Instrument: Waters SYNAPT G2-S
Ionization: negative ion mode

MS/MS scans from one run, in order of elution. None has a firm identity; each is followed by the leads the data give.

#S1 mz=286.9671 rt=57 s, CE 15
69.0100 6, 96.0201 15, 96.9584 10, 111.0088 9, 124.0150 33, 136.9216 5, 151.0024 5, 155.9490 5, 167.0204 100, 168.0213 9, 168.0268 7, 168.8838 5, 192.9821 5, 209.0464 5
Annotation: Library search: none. No confident formula.

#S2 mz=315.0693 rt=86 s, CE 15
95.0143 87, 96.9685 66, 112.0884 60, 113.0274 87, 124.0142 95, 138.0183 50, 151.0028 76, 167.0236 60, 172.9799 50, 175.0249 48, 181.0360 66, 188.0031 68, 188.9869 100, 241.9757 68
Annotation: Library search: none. No confident formula.

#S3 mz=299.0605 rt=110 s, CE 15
91.0198 32, 95.0143 27 (C5H3O2-), 96.9604 26, 105.0335 18, 125.0248 82 (C6H5O3-), 125.0366 81 (C5H5N2O2-), 126.0279 20, 138.0314 14 (C5H4N3O2-), 159.0649 15, 165.0537 15, 167.0192 100 (C4H7O7-), 218.8811 29, 226.0708 18, 299.0647 24 (C10H11N4O7- precursor)
Annotation: Likely formula C10H12N4O7 ([M-H]-, ion C10H11N4O7-). This scan alone may not settle the call.
Chance of each structure for C10H12N4O7 [M-H]-: 0.27 O=c1[nH]c(=O)c2[nH]c(=O)n(C3OC(CO)C(O)C3O)c2[nH]1; 0.09 O=c1[nH]c2c(=O)[nH]c(=O)n(C3OC(CO)C(O)C3O)c2[nH]1; 0.06 O=c1[nH]c2[nH]c(=O)n(C3OC(CO)C(O)C3O)c(=O)c2[nH]1; 0.58 other

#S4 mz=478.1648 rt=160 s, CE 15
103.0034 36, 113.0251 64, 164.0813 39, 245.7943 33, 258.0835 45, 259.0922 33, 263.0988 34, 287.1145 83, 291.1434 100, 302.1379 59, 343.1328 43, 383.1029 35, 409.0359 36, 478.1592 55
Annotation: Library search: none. Ranked ion formulas (unconfirmed): C22H28N3O7S-, score 0.09.

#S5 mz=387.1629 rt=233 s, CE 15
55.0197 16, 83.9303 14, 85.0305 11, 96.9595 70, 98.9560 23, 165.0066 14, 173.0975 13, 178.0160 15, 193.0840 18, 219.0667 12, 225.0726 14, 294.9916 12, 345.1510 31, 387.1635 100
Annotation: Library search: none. No confident formula. Neutral losses: C2H2O to 345.1510.

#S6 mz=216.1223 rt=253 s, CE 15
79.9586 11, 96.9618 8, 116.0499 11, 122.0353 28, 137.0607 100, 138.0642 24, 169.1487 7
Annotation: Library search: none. No confident formula.

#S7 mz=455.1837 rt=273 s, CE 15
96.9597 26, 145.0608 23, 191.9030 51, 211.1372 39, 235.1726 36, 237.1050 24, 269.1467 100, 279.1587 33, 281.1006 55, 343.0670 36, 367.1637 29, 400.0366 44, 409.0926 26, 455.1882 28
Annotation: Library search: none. No confident formula.

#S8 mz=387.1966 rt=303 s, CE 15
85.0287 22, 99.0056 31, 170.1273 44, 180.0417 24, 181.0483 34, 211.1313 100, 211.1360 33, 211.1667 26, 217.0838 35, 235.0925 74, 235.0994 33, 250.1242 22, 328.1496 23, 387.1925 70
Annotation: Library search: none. No confident formula. Neutral losses: C6H8O6 to 211.1667.

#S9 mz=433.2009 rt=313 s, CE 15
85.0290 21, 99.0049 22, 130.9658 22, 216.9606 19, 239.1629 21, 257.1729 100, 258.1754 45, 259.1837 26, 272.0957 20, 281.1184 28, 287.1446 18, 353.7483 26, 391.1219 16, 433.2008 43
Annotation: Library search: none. No confident formula. Neutral losses: C6H10O4 to 287.1446.

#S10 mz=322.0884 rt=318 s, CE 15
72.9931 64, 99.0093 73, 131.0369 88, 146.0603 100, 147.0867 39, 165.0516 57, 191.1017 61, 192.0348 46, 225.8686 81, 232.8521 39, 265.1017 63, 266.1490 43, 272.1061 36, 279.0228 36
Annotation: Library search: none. No confident formula.

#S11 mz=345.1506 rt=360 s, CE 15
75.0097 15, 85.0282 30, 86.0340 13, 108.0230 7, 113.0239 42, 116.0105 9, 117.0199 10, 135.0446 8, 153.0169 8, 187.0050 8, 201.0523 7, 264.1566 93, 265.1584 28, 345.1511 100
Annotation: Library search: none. No confident formula.

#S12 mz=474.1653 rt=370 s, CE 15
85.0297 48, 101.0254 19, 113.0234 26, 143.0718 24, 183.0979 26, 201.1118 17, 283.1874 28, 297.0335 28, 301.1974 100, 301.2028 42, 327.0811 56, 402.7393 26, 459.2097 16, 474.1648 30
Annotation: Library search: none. No confident formula.

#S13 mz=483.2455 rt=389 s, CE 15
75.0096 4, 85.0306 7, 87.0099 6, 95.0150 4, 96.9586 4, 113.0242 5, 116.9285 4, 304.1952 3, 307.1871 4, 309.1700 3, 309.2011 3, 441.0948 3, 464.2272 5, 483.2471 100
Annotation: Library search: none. No confident formula.

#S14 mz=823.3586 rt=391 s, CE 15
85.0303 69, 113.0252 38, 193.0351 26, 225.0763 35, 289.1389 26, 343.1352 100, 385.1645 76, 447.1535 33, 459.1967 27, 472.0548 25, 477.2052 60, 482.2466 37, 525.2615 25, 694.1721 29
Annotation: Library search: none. No confident formula.

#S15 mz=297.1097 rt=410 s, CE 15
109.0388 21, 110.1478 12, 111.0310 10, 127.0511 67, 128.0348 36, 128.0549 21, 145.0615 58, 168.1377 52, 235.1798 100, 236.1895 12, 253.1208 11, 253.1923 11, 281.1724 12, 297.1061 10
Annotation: Likely formula C13H18N2O6 ([M-H]-, ion C13H17N2O6-).

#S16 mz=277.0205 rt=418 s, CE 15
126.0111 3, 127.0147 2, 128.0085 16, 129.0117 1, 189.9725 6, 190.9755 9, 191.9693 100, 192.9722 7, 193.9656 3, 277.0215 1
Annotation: Reads as inorganic or metal-containing ion.

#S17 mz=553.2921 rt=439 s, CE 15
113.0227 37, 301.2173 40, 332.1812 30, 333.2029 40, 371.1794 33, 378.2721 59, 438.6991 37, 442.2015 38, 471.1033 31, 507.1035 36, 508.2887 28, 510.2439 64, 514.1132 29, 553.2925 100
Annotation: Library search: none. No confident formula.

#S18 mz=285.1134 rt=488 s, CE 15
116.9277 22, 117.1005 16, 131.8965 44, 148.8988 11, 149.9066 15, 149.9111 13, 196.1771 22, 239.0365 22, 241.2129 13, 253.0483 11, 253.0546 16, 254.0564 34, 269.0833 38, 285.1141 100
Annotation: Tentative composition C17H17O4-. This scan alone may not settle the call. Much of the strong signal is not assigned to this ion.

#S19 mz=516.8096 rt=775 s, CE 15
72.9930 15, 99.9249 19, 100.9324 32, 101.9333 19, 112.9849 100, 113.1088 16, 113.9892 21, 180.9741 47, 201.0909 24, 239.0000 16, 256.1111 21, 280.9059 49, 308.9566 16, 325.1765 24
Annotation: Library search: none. No confident formula.

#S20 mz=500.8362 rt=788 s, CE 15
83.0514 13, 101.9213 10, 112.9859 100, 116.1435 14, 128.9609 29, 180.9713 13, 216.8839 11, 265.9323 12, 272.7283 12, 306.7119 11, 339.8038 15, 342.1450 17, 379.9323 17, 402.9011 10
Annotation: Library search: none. No confident formula.

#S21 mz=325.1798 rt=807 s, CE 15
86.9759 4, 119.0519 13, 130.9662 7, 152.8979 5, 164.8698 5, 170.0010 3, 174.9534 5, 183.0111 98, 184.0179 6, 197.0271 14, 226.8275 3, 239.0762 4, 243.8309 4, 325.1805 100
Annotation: Probably not a sample metabolite as such: iron adduct ion, FeC12H33N2O4-.
